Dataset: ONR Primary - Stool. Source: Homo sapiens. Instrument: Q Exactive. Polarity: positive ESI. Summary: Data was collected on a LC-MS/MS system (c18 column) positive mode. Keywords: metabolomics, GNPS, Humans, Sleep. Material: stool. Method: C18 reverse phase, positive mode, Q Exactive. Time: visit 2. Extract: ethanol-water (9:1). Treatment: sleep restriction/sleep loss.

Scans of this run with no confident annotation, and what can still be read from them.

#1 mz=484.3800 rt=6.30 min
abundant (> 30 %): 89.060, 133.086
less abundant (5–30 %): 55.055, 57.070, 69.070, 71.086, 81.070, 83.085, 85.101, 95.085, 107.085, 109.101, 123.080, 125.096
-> By mass alone: 133.086 C6H13O3+, 125.096 C8H13O+, 123.080 C8H11O+, 109.101 C8H13+, 107.085 C8H11+, 95.085 C7H11+, 89.060 C4H9O2+, 85.101 C6H13+, 83.085 C6H11+, 81.070 C6H9+, 71.086 C5H11+, 69.070 C5H9+, 57.070 C4H9+, 55.055 C4H7+. Often a marker: 133.086 (polyethylene glycol unit), 89.060 (polyethylene glycol unit); isomers are possible. No formula scored well. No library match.

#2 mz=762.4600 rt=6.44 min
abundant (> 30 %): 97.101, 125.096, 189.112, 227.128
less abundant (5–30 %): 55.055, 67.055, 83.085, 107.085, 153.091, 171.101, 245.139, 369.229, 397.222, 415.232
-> By mass alone: 171.101 C9H15O3+, 125.096 C8H13O+, 107.085 C8H11+, 97.101 C7H13+, 83.085 C6H11+, 67.055 C5H7+, 55.055 C4H7+. No formula scored well. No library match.

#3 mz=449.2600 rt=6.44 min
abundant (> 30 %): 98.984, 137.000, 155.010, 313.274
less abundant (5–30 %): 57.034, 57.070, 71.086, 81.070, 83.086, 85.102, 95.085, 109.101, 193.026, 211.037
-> By mass alone: 109.101 C8H13+, 95.085 C7H11+, 85.102 C6H13+, 83.086 C6H11+, 81.070 C6H9+, 71.086 C5H11+, 57.070 C4H9+, 57.034 C3H5O+. No formula scored well. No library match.

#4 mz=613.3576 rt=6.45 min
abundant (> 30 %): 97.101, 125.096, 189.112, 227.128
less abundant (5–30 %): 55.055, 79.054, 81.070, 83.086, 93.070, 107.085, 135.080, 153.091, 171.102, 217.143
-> Ion formula probably C32H53O11+. (p = 0.81).
Assigned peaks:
- 227.128: C12H19O4+
- 217.143: C11H21O4+
- 189.112: C9H17O4+
- 171.102: C9H15O3+
- 153.091: C9H13O2+
- 135.080: C9H11O+
- 125.096: C8H13O+
- 107.085: C8H11+
- 97.101: C7H13+
- 93.070: C7H9+
- 83.086: C6H11+
- 81.070: C6H9+
- 79.054: C6H7+
- 55.055: C4H7+

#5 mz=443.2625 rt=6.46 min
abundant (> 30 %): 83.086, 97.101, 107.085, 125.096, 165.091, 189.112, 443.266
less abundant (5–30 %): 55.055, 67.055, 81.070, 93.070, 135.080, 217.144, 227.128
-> Ion formula probably C23H39O8+. (p = 0.78).
Assigned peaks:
- 443.266: C23H39O8+ (precursor)
- 227.128: C12H19O4+
- 217.144: C11H21O4+
- 189.112: C9H17O4+
- 165.091: C10H13O2+
- 135.080: C9H11O+
- 125.096: C8H13O+
- 107.085: C8H11+
- 97.101: C7H13+
- 93.070: C7H9+
- 83.086: C6H11+
- 81.070: C6H9+
- 67.055: C5H7+
- 55.055: C4H7+

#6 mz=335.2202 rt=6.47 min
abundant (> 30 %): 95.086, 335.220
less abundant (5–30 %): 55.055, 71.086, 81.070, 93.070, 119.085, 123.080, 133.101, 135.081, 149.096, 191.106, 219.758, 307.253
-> Ion formula probably C20H31O4+. (p = 0.86).
Assigned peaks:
- 335.220: C20H31O4+ (precursor)
- 191.106: C12H15O2+
- 149.096: C10H13O+
- 135.081: C9H11O+
- 133.101: C10H13+
- 123.080: C8H11O+
- 119.085: C9H11+
- 95.086: C7H11+
- 93.070: C7H9+
- 81.070: C6H9+
- 71.086: C5H11+
- 55.055: C4H7+

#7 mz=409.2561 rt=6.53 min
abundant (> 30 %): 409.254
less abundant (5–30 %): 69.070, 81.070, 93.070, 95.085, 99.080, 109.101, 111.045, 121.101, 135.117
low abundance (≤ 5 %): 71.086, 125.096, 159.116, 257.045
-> By mass alone: 159.116 C12H15+, 135.117 C10H15+, 125.096 C8H13O+, 121.101 C9H13+, 111.045 C6H7O2+, 109.101 C8H13+, 99.080 C6H11O+, 95.085 C7H11+, 93.070 C7H9+, 81.070 C6H9+, 71.086 C5H11+, 69.070 C5H9+. No formula scored well. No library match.

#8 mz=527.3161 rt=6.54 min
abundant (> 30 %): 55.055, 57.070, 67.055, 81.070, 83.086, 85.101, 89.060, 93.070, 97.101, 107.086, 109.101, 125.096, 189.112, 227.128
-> By mass alone: 125.096 C8H13O+, 109.101 C8H13+, 107.086 C8H11+, 97.101 C7H13+, 93.070 C7H9+, 89.060 C4H9O2+, 85.101 C6H13+, 83.086 C6H11+, 81.070 C6H9+, 67.055 C5H7+, 57.070 C4H9+, 55.055 C4H7+. Often a marker: 89.060 (polyethylene glycol unit); isomers are possible. Candidate ion formulas, none certain: C23H47N2O11+ 0.32. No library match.

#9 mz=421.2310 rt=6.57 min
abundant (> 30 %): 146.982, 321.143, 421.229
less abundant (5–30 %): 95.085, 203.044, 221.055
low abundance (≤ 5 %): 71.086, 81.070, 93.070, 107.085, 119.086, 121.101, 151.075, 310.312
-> Candidate ion formulas, none certain: C18H39NaO7P+ 0.69. Top candidate: [M+Na]+ of C18H39O7P. If C18H39NaO7P+: fragments: 321.143 C12H27NaO6P+, 221.055 C6H15NaO5P+, 203.044 C6H13NaO4P+, 151.075 C9H11O2+, 146.982 C2H5NaO4P+, 121.101 C9H13+, 119.086 C9H11+, 107.085 C8H11+, 95.085 C7H11+, 93.070 C7H9+, 81.070 C6H9+, 71.086 C5H11+. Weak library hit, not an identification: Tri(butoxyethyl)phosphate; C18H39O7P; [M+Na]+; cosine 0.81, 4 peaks.

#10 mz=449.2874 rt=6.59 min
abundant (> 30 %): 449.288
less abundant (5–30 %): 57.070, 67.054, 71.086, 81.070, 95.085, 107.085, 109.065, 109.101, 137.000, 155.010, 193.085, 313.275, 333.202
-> By mass alone: 109.101 C8H13+, 107.085 C8H11+, 95.085 C7H11+, 81.070 C6H9+, 71.086 C5H11+, 67.054 C5H7+, 57.070 C4H9+. No formula scored well. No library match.

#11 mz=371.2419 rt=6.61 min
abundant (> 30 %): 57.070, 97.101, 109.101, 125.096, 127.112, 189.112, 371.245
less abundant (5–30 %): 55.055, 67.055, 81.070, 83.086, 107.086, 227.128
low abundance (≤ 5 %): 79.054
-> Ion formula probably C20H35O6+. (p = 0.88).
Assigned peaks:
- 371.245: C20H35O6+ (precursor)
- 227.128: C12H19O4+
- 189.112: C9H17O4+
- 127.112: C8H15O+
- 125.096: C8H13O+
- 109.101: C8H13+
- 107.086: C8H11+
- 97.101: C7H13+
- 83.086: C6H11+
- 81.070: C6H9+
- 79.054: C6H7+
- 67.055: C5H7+
- 57.070: C4H9+
- 55.055: C4H7+

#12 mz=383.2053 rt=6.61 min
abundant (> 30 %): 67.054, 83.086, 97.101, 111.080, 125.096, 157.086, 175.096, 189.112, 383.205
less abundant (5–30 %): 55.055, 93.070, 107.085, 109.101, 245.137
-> Ion formula probably C20H31O7+. This ion alone may not settle the call. (p = 0.77).
Assigned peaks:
- 383.205: C20H31O7+ (precursor)
- 245.137: C12H21O5+
- 189.112: C9H17O4+
- 175.096: C8H15O4+
- 157.086: C8H13O3+
- 125.096: C8H13O+
- 111.080: C7H11O+
- 109.101: C8H13+
- 107.085: C8H11+
- 97.101: C7H13+
- 93.070: C7H9+
- 83.086: C6H11+
- 67.054: C5H7+
- 55.055: C4H7+

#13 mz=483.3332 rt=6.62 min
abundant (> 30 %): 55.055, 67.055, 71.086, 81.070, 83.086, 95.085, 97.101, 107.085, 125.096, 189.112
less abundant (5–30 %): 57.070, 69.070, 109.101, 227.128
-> By mass alone: 125.096 C8H13O+, 109.101 C8H13+, 107.085 C8H11+, 97.101 C7H13+, 95.085 C7H11+, 83.086 C6H11+, 81.070 C6H9+, 71.086 C5H11+, 69.070 C5H9+, 67.055 C5H7+, 57.070 C4H9+, 55.055 C4H7+. No formula scored well. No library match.

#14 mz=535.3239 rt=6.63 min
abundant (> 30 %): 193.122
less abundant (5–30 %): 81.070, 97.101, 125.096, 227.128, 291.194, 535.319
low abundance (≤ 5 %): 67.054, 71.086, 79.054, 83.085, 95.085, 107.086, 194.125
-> By mass alone: 125.096 C8H13O+, 97.101 C7H13+, 81.070 C6H9+. No formula scored well. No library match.

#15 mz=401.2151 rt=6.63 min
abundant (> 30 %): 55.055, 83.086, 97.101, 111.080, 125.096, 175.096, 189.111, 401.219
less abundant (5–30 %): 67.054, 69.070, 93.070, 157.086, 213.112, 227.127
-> Ion formula probably C20H33O8+. (p = 0.70).
Assigned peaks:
- 401.219: C20H33O8+ (precursor)
- 227.127: C12H19O4+
- 213.112: C11H17O4+
- 189.111: C9H17O4+
- 175.096: C8H15O4+
- 157.086: C8H13O3+
- 125.096: C8H13O+
- 111.080: C7H11O+
- 97.101: C7H13+
- 93.070: C7H9+
- 83.086: C6H11+
- 69.070: C5H9+
- 67.054: C5H7+
- 55.055: C4H7+
